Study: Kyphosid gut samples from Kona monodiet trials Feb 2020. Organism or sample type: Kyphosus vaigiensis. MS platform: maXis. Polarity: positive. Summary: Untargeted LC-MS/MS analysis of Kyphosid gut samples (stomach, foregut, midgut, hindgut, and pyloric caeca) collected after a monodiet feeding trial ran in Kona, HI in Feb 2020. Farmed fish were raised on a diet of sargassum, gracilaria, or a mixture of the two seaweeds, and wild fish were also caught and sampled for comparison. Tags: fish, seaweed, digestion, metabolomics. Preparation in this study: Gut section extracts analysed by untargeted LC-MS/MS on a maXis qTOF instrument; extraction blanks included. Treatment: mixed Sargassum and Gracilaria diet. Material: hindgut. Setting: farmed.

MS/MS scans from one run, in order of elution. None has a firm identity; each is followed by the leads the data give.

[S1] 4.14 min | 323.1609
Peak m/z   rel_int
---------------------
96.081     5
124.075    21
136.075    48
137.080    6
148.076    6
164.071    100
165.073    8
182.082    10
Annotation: Best ion formula, uncertain: C16H23N2O5+. Estimated probability 0.51.
Assigned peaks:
182.082 = C9H12NO3+
164.071 = C9H10NO2+
148.076 = C9H10NO+
136.075 = C8H10NO+
124.075 = C7H10NO+
96.081 = C6H10N+

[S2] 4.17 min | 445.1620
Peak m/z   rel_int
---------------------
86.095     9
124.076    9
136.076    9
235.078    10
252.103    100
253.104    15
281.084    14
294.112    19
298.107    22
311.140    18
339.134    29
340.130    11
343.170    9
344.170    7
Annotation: Low-mass fragments fit 136.076 C8H10NO+, 124.076 C7H10NO+. Formula: undetermined. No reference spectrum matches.

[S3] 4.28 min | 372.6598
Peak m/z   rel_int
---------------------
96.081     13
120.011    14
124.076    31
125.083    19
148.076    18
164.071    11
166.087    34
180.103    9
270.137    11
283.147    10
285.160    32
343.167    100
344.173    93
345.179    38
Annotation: Low-mass fragments fit 96.081 C6H10N+. Formula: undetermined. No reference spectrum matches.

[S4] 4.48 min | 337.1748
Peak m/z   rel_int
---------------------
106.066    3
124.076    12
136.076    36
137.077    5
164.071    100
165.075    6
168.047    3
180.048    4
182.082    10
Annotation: Best ion formula, uncertain: C17H25N2O5+. Estimated probability 0.54.
Assigned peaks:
182.082 = C9H12NO3+
164.071 = C9H10NO2+
136.076 = C8H10NO+
124.076 = C7H10NO+

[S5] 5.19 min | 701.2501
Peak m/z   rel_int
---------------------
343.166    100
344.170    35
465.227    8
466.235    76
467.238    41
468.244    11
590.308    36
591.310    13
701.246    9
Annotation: Tentative formulas, best first: C38H43BrFN4O3+ (score 0.43, explains 100%); C35H44BrF2N4O4+ (score 0.29, explains 100%). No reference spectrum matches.

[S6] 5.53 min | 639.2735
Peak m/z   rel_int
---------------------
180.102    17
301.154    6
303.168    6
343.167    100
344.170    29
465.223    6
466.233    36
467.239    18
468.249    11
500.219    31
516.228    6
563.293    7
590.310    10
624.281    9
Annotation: Tentative formulas, best first: C37H39N2O8+ (score 0.12, explains 86%). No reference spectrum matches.

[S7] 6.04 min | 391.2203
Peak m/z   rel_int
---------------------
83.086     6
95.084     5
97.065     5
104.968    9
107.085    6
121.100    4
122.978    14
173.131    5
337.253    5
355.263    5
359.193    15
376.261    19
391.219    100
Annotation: Mass differences fit CH4O to 359.193. Low-mass fragments fit 107.085 C8H11+, 83.086 C6H11+. Formula: undetermined. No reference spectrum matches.

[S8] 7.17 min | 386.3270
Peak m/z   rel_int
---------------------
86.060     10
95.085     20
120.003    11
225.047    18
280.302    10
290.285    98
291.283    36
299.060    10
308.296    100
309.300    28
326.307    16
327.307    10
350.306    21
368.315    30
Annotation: Mass differences fit H2O to 368.315, 2 H2O to 350.306. Low-mass fragments fit 95.085 C7H11+, 86.060 C4H8NO+. Formula: undetermined. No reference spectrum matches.

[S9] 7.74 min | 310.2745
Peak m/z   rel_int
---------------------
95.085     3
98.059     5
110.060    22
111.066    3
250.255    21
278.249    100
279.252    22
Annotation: Best ion formula, uncertain: C19H36NO2+. Estimated probability 0.51.
Assigned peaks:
278.249 = C18H32NO+ (CH4O lost)
110.060 = C6H8NO+
98.059 = C5H8NO+

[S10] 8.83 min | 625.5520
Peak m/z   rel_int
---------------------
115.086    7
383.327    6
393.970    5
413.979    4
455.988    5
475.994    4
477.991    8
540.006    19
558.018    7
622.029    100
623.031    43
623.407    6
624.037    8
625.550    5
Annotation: Composition C37H73N2O5+; not identified further. Much of the strong signal is not assigned to this ion.

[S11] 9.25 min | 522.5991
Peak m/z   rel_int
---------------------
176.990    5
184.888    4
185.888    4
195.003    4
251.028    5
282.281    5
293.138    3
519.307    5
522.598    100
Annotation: Best ion formula, uncertain: C36H76N+.

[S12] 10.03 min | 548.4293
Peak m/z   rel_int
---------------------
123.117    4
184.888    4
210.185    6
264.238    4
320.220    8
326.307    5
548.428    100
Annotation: C31H59NNaO5+; most likely C31H59NO5 as [M+Na]+. No structure assigned. Class: Carboxylic acids and derivatives. This ion alone may not settle the call. Estimated probability 0.87.
Assigned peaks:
548.428 = precursor
326.307 = C20H40NO2+
320.220 = C17H31NNaO3+
210.185 = C13H24NO+
123.117 = C9H15+

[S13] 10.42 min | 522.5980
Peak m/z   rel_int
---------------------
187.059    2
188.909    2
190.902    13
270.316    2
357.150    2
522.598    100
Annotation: Best ion formula, uncertain: C36H76N+.

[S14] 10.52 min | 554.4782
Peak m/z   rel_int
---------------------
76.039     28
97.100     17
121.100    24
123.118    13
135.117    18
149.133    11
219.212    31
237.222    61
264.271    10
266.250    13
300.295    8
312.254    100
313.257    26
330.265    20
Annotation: Tentatively CC(C)CCCCCCCCCCCC(=O)OC(CCCCCCCCCCC(C)C)CC(=O)NCC(=O)O or a related isomer (C33H63NO5, [M+H]+). Class: Carboxylic acids and derivatives. Estimated probability 0.52.
Assigned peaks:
330.265 = C18H36NO4+
312.254 = C18H34NO3+
237.222 = C16H29O+
219.212 = C16H27+
149.133 = C11H17+
135.117 = C10H15+
121.100 = C9H13+
76.039 = C2H6NO2+
Chance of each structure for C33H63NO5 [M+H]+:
11% CC(C)CCCCCCCCCCCC(=O)OC(CCCCCCCCCCC(C)C)CC(=O)NCC(=O)O
8% Topostin B-553, CCCCCCCCCCCCCC(CC(=O)NCC(=O)O)OC(=O)CCCCCCCCCCCC(C)C
81% something else

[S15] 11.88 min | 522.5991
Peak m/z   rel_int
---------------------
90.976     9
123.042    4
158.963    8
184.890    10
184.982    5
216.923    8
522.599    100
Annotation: Likely inorganic or metal-containing ion. Estimated probability 0.80.
